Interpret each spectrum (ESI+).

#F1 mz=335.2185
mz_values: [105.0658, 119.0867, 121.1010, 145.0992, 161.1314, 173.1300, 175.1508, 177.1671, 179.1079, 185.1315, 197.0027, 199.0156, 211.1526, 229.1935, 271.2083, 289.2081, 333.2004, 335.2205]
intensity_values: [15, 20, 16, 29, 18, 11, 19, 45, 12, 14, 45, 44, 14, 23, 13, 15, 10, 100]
Ion formula probably C18H32NaO4+. Elutes at 5.3 min.

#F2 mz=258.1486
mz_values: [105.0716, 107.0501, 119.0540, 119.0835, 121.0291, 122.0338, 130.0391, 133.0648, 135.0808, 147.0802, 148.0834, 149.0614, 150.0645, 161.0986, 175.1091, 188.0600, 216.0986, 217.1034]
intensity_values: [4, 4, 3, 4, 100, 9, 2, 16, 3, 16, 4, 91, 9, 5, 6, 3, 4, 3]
Ion formula probably C16H20NO2+. Elutes at 5.3 min.
Peaks: 107.0501 C7H7O+; 121.0291 C7H5O2+; 133.0648 C9H9O+; 147.0802 C10H11O+

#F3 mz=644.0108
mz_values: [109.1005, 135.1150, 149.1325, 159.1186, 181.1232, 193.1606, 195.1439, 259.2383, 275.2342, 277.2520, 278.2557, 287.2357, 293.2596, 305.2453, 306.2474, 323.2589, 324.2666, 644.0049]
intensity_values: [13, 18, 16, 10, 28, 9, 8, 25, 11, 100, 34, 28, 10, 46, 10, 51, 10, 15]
Fragments with one fitting formula: 149.1325 C11H17+, 109.1005 C8H13+. No confident formula. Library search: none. Elutes at 5.7 min.

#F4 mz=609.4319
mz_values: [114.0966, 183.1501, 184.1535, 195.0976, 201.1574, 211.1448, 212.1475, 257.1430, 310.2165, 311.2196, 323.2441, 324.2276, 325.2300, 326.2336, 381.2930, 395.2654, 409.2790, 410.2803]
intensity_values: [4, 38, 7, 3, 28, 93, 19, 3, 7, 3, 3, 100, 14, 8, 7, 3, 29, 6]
C31H57N6O6+; most likely C31H56N6O6 as [M+H]+. No structure assigned. Elutes at 5.8 min.
Peaks: 183.1501 C10H19N2O+; 211.1448 C11H19N2O2+; 310.2165 C21H28NO+; 324.2276 C17H30N3O3+; 409.2790 C16H37N6O6+
Possible structures for C31H56N6O6 [M+H]+ (probability): CCC(C)C(NC(=O)C1CCCN1)C(=O)NC(CC(C)C)C(=O)NC(C)(C)C(=O)N1CCCC1C(=O)NC(CO)C(C)C: 13%; not listed: 87%

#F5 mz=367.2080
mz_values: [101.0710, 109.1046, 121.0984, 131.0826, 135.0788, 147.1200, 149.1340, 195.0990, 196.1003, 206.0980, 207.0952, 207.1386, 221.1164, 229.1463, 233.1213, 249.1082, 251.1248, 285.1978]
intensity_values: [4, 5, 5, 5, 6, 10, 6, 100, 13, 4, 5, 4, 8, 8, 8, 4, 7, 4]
Ion formula probably C18H32NaO6+. Elutes at 5.9 min.
Peaks: 135.0788 C7H12NaO+; 195.0990 C9H16NaO3+; 207.1386 C13H19O2+; 221.1164 C11H18NaO3+; 251.1248 C12H20NaO4+

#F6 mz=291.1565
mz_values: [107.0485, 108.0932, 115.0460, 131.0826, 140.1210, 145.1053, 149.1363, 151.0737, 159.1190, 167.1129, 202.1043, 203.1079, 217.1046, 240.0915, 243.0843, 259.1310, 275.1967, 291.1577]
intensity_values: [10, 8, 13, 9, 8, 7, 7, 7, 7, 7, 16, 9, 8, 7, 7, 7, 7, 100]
Ion formula probably C15H24NaO4+. A better scan would help confirm this. Elutes at 5.5 min.

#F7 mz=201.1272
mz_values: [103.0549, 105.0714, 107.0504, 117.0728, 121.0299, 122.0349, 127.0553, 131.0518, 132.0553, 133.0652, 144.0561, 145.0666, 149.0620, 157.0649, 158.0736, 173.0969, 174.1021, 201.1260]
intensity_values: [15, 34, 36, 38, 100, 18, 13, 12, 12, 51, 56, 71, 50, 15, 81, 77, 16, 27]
Ion formula probably C14H17O+. This spectrum alone may not be enough to confirm it. Elutes at 5.4 min.

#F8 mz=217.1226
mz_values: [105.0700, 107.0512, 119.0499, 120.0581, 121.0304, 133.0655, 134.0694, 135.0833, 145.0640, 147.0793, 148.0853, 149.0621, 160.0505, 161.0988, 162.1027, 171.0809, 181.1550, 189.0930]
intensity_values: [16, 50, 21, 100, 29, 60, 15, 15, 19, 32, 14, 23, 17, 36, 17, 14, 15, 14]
Ion formula probably C14H17O2+. A better scan would help confirm this. Elutes at 5.3 min.

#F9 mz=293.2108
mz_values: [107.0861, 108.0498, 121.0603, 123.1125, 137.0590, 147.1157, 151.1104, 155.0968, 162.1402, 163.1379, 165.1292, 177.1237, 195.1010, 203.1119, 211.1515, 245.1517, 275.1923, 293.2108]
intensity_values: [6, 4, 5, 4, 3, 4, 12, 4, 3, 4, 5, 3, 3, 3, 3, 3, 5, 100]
Ion formula probably C18H29O3+. Elutes at 5.8 min.

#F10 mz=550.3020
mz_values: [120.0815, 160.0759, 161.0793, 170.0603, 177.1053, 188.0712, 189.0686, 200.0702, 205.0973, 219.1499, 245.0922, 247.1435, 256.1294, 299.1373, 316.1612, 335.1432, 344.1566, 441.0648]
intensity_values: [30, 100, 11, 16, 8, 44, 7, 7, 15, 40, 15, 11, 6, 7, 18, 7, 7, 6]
C30H40N5O5+; most likely C30H39N5O5 as [M+H]+. No structure assigned. Elutes at 5.8 min.
Peaks: 120.0815 C8H10N+; 160.0759 C10H10NO+; 170.0603 C11H8NO+; 188.0712 C11H10NO2+; 200.0702 C12H10NO2+; 205.0973 C11H13N2O2+; 219.1499 C13H19N2O+; 245.0922 C13H13N2O3+; 247.1435 C14H19N2O2+; 256.1294 C11H18N3O4+; 316.1612 C12H22N5O5+

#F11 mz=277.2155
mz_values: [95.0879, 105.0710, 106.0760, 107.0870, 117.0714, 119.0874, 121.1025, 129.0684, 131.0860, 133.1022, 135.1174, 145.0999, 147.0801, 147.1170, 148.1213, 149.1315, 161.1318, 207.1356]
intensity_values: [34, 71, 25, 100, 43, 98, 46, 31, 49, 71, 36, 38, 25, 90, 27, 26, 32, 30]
The ion is C18H29O2+. Elutes at 5.3 min.

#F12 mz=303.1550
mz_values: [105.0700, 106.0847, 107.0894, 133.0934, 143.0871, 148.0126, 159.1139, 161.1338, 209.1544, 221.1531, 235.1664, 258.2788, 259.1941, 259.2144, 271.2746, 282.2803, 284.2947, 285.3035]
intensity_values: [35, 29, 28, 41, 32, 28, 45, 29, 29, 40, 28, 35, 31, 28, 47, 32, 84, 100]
Ion formula probably C16H24NaO4+. A better scan would help confirm this. Elutes at 5.5 min.

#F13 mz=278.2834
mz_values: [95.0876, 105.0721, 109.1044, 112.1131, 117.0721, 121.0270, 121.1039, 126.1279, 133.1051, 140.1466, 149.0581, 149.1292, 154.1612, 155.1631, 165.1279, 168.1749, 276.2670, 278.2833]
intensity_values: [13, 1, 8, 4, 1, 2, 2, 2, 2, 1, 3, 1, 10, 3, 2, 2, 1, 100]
C19H36N+; most likely C19H35N as [M+H]+. No structure assigned. Elutes at 5.4 min.

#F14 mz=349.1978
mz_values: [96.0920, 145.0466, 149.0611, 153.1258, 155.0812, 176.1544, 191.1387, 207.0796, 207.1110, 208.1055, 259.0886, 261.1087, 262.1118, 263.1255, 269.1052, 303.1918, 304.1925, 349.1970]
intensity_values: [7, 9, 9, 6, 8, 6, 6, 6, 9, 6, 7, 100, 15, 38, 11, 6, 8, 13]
Ion formula probably C18H30NaO5+. Another ion of the same compound would help confirm this. Elutes at 5.3 min.
Peaks: 145.0466 C4H10NaO4+; 153.1258 C8H18NaO+; 261.1087 C13H18NaO4+; 263.1255 C13H20NaO4+; 303.1918 C17H28NaO3+; 349.1970 C18H30NaO5+ precursor

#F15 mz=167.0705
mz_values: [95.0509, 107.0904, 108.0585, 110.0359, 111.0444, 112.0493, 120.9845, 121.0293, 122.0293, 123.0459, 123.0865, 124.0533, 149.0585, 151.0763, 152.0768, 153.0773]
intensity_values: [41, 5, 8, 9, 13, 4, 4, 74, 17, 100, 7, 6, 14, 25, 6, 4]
Ion formula probably C9H11O3+. Much of the strong signal is not assigned to this ion. Elutes at 5.4 min.

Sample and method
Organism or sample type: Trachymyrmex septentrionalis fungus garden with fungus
MS platform: maXis
This injection: extract: dichloromethane-methanol 2:1; strain: JKS1884; material: fungus garden; method: C18 reverse phase, ESI positive, maXis Q-TOF
Data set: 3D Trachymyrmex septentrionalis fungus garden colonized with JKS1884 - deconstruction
